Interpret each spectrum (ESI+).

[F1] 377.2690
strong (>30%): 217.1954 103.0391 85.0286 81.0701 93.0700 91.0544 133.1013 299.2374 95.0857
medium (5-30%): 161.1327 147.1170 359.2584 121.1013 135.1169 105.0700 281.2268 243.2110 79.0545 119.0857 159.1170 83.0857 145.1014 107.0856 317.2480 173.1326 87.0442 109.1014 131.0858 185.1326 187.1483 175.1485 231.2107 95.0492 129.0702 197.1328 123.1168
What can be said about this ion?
Tentative composition C21H38NaO4+. Estimated probability 0.64. Retention time: 5.2 min.
Peak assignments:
- 79.0545: C6H7+
- 81.0701: C6H9+
- 83.0857: C6H11+
- 85.0286: C4H5O2+
- 87.0442: C4H7O2+
- 91.0544: C7H7+
- 93.0700: C7H9+
- 95.0492: C6H7O+
- 95.0857: C7H11+
- 103.0391: C4H7O3+
- 105.0700: C8H9+
- 107.0856: C8H11+
- 109.1014: C8H13+
- 119.0857: C9H11+
- 129.0702: C10H9+
- 131.0858: C10H11+
- 145.1014: C11H13+
- 147.1170: C11H15+
- 159.1170: C12H15+
- 161.1327: C12H17+
- 173.1326: C13H17+
- 175.1485: C13H19+
- 185.1326: C14H17+
- 187.1483: C14H19+
- 197.1328: C15H17+
- 217.1954: C16H25+
- 231.2107: C17H27+
- 243.2110: C18H27+
- 281.2268: C21H29+ (loss of H9NaO4)
- 299.2374: C21H31O+ (loss of H7NaO3)
- 317.2480: C21H33O2+ (loss of H5NaO2)

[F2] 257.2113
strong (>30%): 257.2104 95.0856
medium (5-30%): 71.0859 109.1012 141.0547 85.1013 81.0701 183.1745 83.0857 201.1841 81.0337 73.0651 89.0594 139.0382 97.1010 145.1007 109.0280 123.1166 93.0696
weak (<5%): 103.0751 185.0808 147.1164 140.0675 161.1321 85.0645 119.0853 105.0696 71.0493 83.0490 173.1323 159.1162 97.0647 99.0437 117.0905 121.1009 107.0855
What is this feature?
Probably MG 12:0, C15H30O4, as [M+H-H2O]+. Estimated probability 0.78. Retention time: 5.1 min.
Peak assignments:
- 71.0493: C4H7O+
- 71.0859: C5H11+
- 73.0651: C4H9O+
- 81.0337: C5H5O+
- 81.0701: C6H9+
- 83.0490: C5H7O+
- 83.0857: C6H11+
- 85.0645: C5H9O+
- 85.1013: C6H13+
- 93.0696: C7H9+
- 95.0856: C7H11+
- 97.0647: C6H9O+
- 97.1010: C7H13+
- 99.0437: C5H7O2+
- 103.0751: C5H11O2+
- 105.0696: C8H9+
- 107.0855: C8H11+
- 109.1012: C8H13+
- 117.0905: C6H13O2+
- 119.0853: C9H11+
- 159.1162: C12H15+ (loss of C3H14O3)
- 161.1321: C12H17+ (loss of C3H12O3)
- 173.1323: C13H17+ (loss of C2H12O3)
- 183.1745: C12H23O+ (loss of C3H6O2)
- 201.1841: C12H25O2+ (loss of C3H4O)
- 257.2104: precursor

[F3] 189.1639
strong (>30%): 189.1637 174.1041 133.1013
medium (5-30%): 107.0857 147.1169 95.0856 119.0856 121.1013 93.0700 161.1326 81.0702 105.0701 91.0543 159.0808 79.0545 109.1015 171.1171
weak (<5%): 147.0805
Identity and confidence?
Ion formula C14H21+; adduct and structure open. Estimated probability 1.00. Retention time: 5.3 min.
Peak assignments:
- 79.0545: C6H7+
- 81.0702: C6H9+
- 91.0543: C7H7+ (loss of C7H14)
- 93.0700: C7H9+ (loss of C7H12)
- 95.0856: C7H11+ (loss of C7H10)
- 105.0701: C8H9+ (loss of C6H12)
- 107.0857: C8H11+ (loss of C6H10)
- 109.1015: C8H13+ (loss of C6H8)
- 119.0856: C9H11+ (loss of C5H10)
- 147.1169: C11H15+ (loss of C3H6)
- 161.1326: C12H17+ (loss of C2H4)
- 189.1637: precursor

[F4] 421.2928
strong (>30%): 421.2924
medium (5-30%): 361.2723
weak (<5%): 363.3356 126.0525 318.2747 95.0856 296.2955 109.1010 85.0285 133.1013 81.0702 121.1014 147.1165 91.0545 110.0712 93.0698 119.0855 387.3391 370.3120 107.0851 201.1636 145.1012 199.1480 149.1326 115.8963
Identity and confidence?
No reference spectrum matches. No formula scored well. Precursor loses C2H4O2 to 361.2723. By mass alone: 149.1326 C11H17+, 147.1165 C11H15+, 145.1012 C11H13+, 119.0855 C9H11+, 110.0712 C5H8N3+, 109.1010 C8H13+, 107.0851 C8H11+, 95.0856 C7H11+, 93.0698 C7H9+, 91.0545 C7H7+, 85.0285 C4H5O2+, 81.0702 C6H9+. Retention time: 5.2 min.

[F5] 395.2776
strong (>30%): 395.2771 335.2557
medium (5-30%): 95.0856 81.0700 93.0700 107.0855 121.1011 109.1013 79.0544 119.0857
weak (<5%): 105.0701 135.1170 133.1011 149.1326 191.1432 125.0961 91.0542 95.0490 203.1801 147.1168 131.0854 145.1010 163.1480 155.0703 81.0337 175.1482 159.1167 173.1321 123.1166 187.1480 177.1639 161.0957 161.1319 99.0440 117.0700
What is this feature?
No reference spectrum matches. Ranked ion formulas (unconfirmed): C21H40NaO5+ 0.11. Precursor loses C2H4O2 to 335.2557. By mass alone: 173.1321 C13H17+, 163.1480 C12H19+, 159.1167 C12H15+, 155.0703 C8H11O3+, 149.1326 C11H17+, 147.1168 C11H15+, 145.1010 C11H13+, 131.0854 C10H11+, 125.0961 C8H13O+, 119.0857 C9H11+, 109.1013 C8H13+, 107.0855 C8H11+, 105.0701 C8H9+, 95.0856 C7H11+, 95.0490 C6H7O+, 93.0700 C7H9+, 91.0542 C7H7+, 81.0700 C6H9+, 81.0337 C5H5O+, 79.0544 C6H7+. Retention time: 5.1 min.

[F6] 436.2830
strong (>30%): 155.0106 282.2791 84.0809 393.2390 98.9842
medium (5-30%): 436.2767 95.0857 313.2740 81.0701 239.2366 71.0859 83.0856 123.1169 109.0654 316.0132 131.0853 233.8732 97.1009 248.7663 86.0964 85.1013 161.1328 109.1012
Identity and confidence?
Probably LPE 16:0, C21H44NO7P, as [M+H-H2O]+. Estimated probability 0.71. Retention time: 5.2 min.
Peak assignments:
- 71.0859: C5H11+
- 81.0701: C6H9+
- 83.0856: C6H11+
- 84.0809: C5H10N+
- 85.1013: C6H13+
- 86.0964: C5H12N+
- 95.0857: C7H11+
- 97.1009: C7H13+
- 98.9842: H4O4P+
- 109.0654: C7H9O+
- 109.1012: C8H13+
- 131.0853: C10H11+
- 155.0106: C3H8O5P+
- 161.1328: C12H17+
- 239.2366: C16H31O+
- 282.2791: C18H36NO+
- 313.2740: C19H37O3+
- 393.2390: C19H38O6P+ (loss of C2H5N)

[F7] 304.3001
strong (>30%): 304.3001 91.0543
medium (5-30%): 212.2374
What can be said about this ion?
[M]+ of C21H38N; a weak lead is Benzododecinium, CCCCCCCCCCCC[N+](C)(C)Cc1ccccc1 or something close to it. Estimated probability 0.69. Retention time: 5.3 min.
Peak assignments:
- 91.0543: C7H7+
- 212.2374: C14H30N+ (loss of C7H8)
- 304.3001: precursor
Chance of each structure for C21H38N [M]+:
- Benzododecinium, CCCCCCCCCCCC[N+](C)(C)Cc1ccccc1 (69%)
- not listed (31%)

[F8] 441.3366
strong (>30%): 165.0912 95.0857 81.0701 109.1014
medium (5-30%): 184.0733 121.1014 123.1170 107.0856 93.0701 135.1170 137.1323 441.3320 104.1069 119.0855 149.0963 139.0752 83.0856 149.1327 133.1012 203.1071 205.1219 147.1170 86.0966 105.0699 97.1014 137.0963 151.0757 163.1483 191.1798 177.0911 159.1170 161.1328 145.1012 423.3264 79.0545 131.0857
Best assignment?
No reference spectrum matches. No formula scored well. By mass alone: 165.0912 C10H13O2+, 163.1483 C12H19+, 161.1328 C12H17+, 159.1170 C12H15+, 151.0757 C9H11O2+, 149.1327 C11H17+, 149.0963 C10H13O+, 147.1170 C11H15+, 145.1012 C11H13+, 137.1323 C10H17+, 137.0963 C9H13O+, 131.0857 C10H11+, 119.0855 C9H11+, 109.1014 C8H13+, 107.0856 C8H11+, 105.0699 C8H9+, 104.1069 C5H14NO+, 97.1014 C7H13+, 95.0857 C7H11+, 93.0701 C7H9+, 86.0966 C5H12N+, 83.0856 C6H11+, 81.0701 C6H9+, 79.0545 C6H7+. Retention time: 5.3 min.

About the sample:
The study covers: Homo sapiens, Solanum lycopersicum
Mass spectrometer: Q Exactive
Study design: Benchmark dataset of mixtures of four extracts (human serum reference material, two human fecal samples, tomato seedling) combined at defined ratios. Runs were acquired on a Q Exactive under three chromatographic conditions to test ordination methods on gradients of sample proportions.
Material: mixture of extracts
Extract: 70/30 methanol/water, SPE
Group: mixture percent fecal 1_fecal 2_tomato_serum: 40_20_20_20
Method: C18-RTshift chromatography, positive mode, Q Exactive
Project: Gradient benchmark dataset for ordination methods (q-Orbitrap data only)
